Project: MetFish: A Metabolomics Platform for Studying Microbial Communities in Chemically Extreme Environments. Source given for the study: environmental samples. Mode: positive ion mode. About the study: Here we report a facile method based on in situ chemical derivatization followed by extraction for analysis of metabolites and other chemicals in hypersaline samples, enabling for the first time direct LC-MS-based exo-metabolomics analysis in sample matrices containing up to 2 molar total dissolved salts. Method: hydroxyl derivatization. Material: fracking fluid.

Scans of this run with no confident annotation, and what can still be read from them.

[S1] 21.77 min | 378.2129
**S above 20% of base peak** 55.0188 [C3H3O+], 55.0551 [C4H7+], 57.0344 [C3H5O+], 57.0709 [C4H9+], 59.0500 [C3H7O+], 71.0501 [C4H7O+], 73.0656 [C4H9O+], 85.0657 [C5H9O+], 97.0656 [C6H9O+], 99.0450 [C5H7O2+], 101.0600 [C5H9O2+], 113.0600 [C6H9O2+], 131.0707 [C6H11O3+], 164.0167, 290.0650, 360.1931
**M 5-20%** 67.0552 [C5H7+], 69.0345 [C4H5O+], 79.0550 [C6H7+], 83.0500 [C5H7O+], 87.0447 [C4H7O2+], 95.0497 [C6H7O+], 95.0863 [C7H11+], 109.1017 [C8H13+], 123.0809 [C8H11O+], 137.0961 [C9H13O+], 276.1340, 303.1895
Annotation: Ion C17H32NO8+, likely [M+NH4]+ of C17H28O8; structure open. (p = 0.78).
Possible structures for C17H28O8 [M+NH4]+ (probability): C(OCC(COCC1CO1)(COCC1CO1)COCC1CO1)C1CO1 (0.17); none of these (0.83)

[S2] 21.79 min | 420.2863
**S above 20% of base peak** 57.0708 [C4H9+], 252.1713 [C13H22N3O2+], 336.2291 [C18H30N3O3+ (C5H8O lost)]
**M 5-20%** 130.1595 [C8H20N+], 148.0761 [C9H10NO+], 149.0798, 253.1752, 307.1897, 337.2324
**W below 5%** 71.0499, 97.0653 [C6H9O+], 99.0447, 203.0198, 308.1960, 318.2177
Annotation: Ion C23H38N3O4+, likely [M+H]+ of C23H37N3O4; structure open. (p = 0.79).
Possible structures for C23H37N3O4 [M+H]+ (probability): CCOc1c(NC(=O)C(C)(C)C)cc(NC(=O)C(C)(C)C)cc1NC(=O)C(C)(C)C (in silico) (0.10); none of these (0.90)

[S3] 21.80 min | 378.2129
**S above 20% of base peak** 55.0187 [C3H3O+], 55.0552 [C4H7+], 57.0343 [C3H5O+], 57.0707 [C4H9+], 59.0500 [C3H7O+], 69.0707 [C5H9+], 71.0500 [C4H7O+], 73.0655 [C4H9O+], 85.0657 [C5H9O+], 97.0657 [C6H9O+], 99.0448 [C5H7O2+], 113.0600 [C6H9O2+], 123.0808 [C8H11O+], 131.0706 [C6H11O3+], 164.0169, 290.0657, 360.1935
**M 5-20%** 58.0421, 67.0551 [C5H7+], 69.0342 [C4H5O+], 79.0548 [C6H7+], 83.0500 [C5H7O+], 85.0291 [C4H5O2+], 87.0447 [C4H7O2+], 95.0861 [C7H11+], 101.0601 [C5H9O2+], 111.0813 [C7H11O+], 141.0910 [C8H13O2+]
Annotation: Ion C17H32NO8+, likely [M+NH4]+ of C17H28O8; structure open. (p = 0.78).
Possible structures for C17H28O8 [M+NH4]+ (probability): C(OCC(COCC1CO1)(COCC1CO1)COCC1CO1)C1CO1 (0.17); none of these (0.83)

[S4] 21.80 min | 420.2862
**S above 20% of base peak** 57.0708 [C4H9+], 252.1712 [C13H22N3O2+], 336.2290 [C18H30N3O3+ (C5H8O lost)]
**M 5-20%** 71.0501 [C4H7O+], 130.1594 [C8H20N+], 148.0761 [C9H10NO+], 149.0799, 253.1747, 307.1904, 337.2316
**W below 5%** 97.0656 [C6H9O+], 99.0448 [C5H7O2+], 113.0605, 203.0200, 308.1965, 318.2180
Annotation: Ion C23H38N3O4+, likely [M+H]+ of C23H37N3O4; structure open. (p = 0.79).
Possible structures for C23H37N3O4 [M+H]+ (probability): CCOc1c(NC(=O)C(C)(C)C)cc(NC(=O)C(C)(C)C)cc1NC(=O)C(C)(C)C (in silico) (0.10); none of these (0.90)

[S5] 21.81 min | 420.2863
**S above 20% of base peak** 57.0708 [C4H9+], 252.1713 [C13H22N3O2+], 336.2292 [C18H30N3O3+ (C5H8O lost)]
**M 5-20%** 71.0500 [C4H7O+], 97.0655 [C6H9O+], 130.1596 [C8H20N+], 148.0762 [C9H10NO+], 149.0799, 253.1745, 307.1894, 337.2325
**W below 5%** 99.0447 [C5H7O2+], 101.0605, 113.0603, 123.0809, 203.0201, 308.1965, 318.2195
Annotation: Ion C23H38N3O4+, likely [M+H]+ of C23H37N3O4; structure open. (p = 0.79).
Possible structures for C23H37N3O4 [M+H]+ (probability): CCOc1c(NC(=O)C(C)(C)C)cc(NC(=O)C(C)(C)C)cc1NC(=O)C(C)(C)C (in silico) (0.10); none of these (0.90)

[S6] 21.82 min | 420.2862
**S above 20% of base peak** 57.0708 [C4H9+], 252.1714 [C13H22N3O2+], 336.2291 [C18H30N3O3+ (C5H8O lost)]
**M 5-20%** 71.0500 [C4H7O+], 97.0655 [C6H9O+], 130.1595 [C8H20N+], 148.0762 [C9H10NO+], 149.0797, 253.1747, 307.1893, 337.2318
**W below 5%** 95.0863, 99.0448 [C5H7O2+], 113.0605, 123.0809, 203.0195, 308.1982 [C16H26N3O3+], 318.2184, 404.2937
Annotation: Ion C23H38N3O4+, likely [M+H]+ of C23H37N3O4; structure open. (p = 0.78).
Possible structures for C23H37N3O4 [M+H]+ (probability): CCOc1c(NC(=O)C(C)(C)C)cc(NC(=O)C(C)(C)C)cc1NC(=O)C(C)(C)C (in silico) (0.10); none of these (0.90)

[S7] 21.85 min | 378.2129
**S above 20% of base peak** 55.0552 [C4H7+], 57.0344 [C3H5O+], 57.0708 [C4H9+], 59.0501 [C3H7O+], 71.0499 [C4H7O+], 73.0658 [C4H9O+], 85.0654 [C5H9O+], 97.0656 [C6H9O+], 99.0448 [C5H7O2+], 101.0602 [C5H9O2+], 131.0704 [C6H11O3+], 290.0657, 360.1921
**M 5-20%** 55.0188 [C3H3O+], 58.0423, 67.0551 [C5H7+], 69.0345 [C4H5O+], 69.0707 [C5H9+], 72.0580, 83.0498 [C5H7O+], 85.0293 [C4H5O2+], 87.0448 [C4H7O2+], 95.0863 [C7H11+], 111.0810 [C7H11O+], 113.0604 [C6H9O2+], 123.0808 [C8H11O+], 276.1354, 303.1907
Annotation: Ion C17H32NO8+, likely [M+NH4]+ of C17H28O8; structure open. (p = 0.80).
Possible structures for C17H28O8 [M+NH4]+ (probability): C(OCC(COCC1CO1)(COCC1CO1)COCC1CO1)C1CO1 (0.15); none of these (0.85)

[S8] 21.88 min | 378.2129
**S above 20% of base peak** 55.0552 [C4H7+], 57.0345 [C3H5O+], 57.0708 [C4H9+], 59.0500 [C3H7O+], 71.0500 [C4H7O+], 73.0656 [C4H9O+], 85.0655 [C5H9O+], 87.0448 [C4H7O2+], 97.0656 [C6H9O+], 99.0448 [C5H7O2+], 101.0603 [C5H9O2+], 113.0605 [C6H9O2+], 123.0809 [C8H11O+], 131.0704 [C6H11O3+], 276.1357, 290.0652, 360.1942
**M 5-20%** 55.0188 [C3H3O+], 58.0423, 67.0552 [C5H7+], 69.0706 [C5H9+], 74.0372, 83.0500 [C5H7O+], 85.0290 [C4H5O2+], 93.0705 [C7H9+], 95.0862 [C7H11+], 164.0172, 303.1926
Annotation: Ion C17H32NO8+, likely [M+NH4]+ of C17H28O8; structure open. (p = 0.80).
Possible structures for C17H28O8 [M+NH4]+ (probability): C(OCC(COCC1CO1)(COCC1CO1)COCC1CO1)C1CO1 (0.15); none of these (0.85)
